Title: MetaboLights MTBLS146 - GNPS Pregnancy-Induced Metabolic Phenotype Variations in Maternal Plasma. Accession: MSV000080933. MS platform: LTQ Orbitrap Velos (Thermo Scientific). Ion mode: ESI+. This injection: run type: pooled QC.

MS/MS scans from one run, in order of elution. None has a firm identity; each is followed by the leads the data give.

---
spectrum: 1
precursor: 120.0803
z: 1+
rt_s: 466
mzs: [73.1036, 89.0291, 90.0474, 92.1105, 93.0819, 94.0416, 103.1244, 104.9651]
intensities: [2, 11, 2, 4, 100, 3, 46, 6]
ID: Tentative composition C8H10N+. A better scan would help confirm this. Some main peaks are unassigned, so the spectrum may be mixed.

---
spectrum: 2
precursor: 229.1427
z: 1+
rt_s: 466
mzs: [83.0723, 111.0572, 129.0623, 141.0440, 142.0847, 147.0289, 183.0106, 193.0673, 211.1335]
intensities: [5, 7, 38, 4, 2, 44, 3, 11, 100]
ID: Tentative composition C12H21O4+. A better scan would help confirm this.
Annotated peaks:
211.1335 C12H19O3+ (H2O lost)

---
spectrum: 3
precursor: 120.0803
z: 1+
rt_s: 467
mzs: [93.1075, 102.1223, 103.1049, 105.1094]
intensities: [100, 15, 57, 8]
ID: Tentative composition C8H10N+. A better scan would help confirm this. Some main peaks are unassigned, so the spectrum may be mixed.

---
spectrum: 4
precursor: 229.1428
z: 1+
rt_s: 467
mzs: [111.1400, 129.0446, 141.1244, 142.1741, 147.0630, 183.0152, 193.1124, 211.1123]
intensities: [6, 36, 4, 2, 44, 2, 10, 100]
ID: Ion formula C12H21O4+; adduct and structure open. A better scan would help confirm this. Some main peaks are unassigned, so the spectrum may be mixed.

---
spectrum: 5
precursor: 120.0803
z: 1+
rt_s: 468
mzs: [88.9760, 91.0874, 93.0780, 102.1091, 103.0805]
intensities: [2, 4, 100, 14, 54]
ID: Tentative composition C8H10N+. A better scan would help confirm this. Some main peaks are unassigned, so the spectrum may be mixed.

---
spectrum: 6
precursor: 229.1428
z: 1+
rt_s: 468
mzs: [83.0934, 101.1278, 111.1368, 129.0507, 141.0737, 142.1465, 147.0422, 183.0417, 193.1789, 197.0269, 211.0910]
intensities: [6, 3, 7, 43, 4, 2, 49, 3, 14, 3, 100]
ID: Tentative composition C12H21O4+. A better scan would help confirm this. Some main peaks are unassigned, so the spectrum may be mixed.

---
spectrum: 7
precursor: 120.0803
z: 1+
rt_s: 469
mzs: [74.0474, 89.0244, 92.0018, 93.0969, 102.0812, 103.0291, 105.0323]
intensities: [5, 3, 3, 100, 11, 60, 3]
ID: Ion formula C8H10N+; adduct and structure open. A better scan would help confirm this. Some main peaks are unassigned, so the spectrum may be mixed.

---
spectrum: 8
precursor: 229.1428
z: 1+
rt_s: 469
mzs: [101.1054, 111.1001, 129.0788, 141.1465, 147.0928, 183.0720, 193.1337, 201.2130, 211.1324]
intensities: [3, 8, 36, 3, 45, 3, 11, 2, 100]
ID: Tentative composition C12H21O4+. A better scan would help confirm this.
Annotated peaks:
211.1324 C12H19O3+ (H2O lost)

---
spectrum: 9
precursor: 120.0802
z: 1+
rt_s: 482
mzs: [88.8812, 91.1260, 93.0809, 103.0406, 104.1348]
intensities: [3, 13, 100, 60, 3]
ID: Tentative composition C8H10N+. A better scan would help confirm this. Some main peaks are unassigned, so the spectrum may be mixed.

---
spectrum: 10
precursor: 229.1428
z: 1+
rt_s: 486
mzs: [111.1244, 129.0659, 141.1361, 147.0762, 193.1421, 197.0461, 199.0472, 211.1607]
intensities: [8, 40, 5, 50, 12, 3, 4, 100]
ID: Tentative composition C12H21O4+. A better scan would help confirm this. Some main peaks are unassigned, so the spectrum may be mixed.

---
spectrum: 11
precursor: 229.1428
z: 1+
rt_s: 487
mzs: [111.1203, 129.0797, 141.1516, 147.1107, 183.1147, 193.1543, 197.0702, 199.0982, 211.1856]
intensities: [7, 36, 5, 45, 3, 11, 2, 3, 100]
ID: Tentative composition C12H21O4+. A better scan would help confirm this. Some main peaks are unassigned, so the spectrum may be mixed.

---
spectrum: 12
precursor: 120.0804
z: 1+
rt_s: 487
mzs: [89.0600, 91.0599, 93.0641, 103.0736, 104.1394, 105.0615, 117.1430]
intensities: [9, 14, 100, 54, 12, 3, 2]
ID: Tentative composition C8H10N+. A better scan would help confirm this. Some main peaks are unassigned, so the spectrum may be mixed.

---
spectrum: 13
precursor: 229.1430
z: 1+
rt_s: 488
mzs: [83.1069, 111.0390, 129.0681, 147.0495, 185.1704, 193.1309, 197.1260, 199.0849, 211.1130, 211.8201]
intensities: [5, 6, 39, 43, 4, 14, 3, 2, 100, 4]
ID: Tentative composition C12H21O4+. A better scan would help confirm this. Some main peaks are unassigned, so the spectrum may be mixed.

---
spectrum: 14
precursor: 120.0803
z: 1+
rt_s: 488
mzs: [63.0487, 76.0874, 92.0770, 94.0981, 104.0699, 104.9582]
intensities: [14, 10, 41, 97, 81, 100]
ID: Tentative composition C8H10N+. A better scan would help confirm this. Some main peaks are unassigned, so the spectrum may be mixed.

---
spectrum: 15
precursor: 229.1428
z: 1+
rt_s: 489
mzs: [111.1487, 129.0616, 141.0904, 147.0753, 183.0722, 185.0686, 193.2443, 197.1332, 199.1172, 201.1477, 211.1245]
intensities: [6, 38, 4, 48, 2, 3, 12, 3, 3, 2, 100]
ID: Tentative composition C12H21O4+. A better scan would help confirm this. Some main peaks are unassigned, so the spectrum may be mixed.
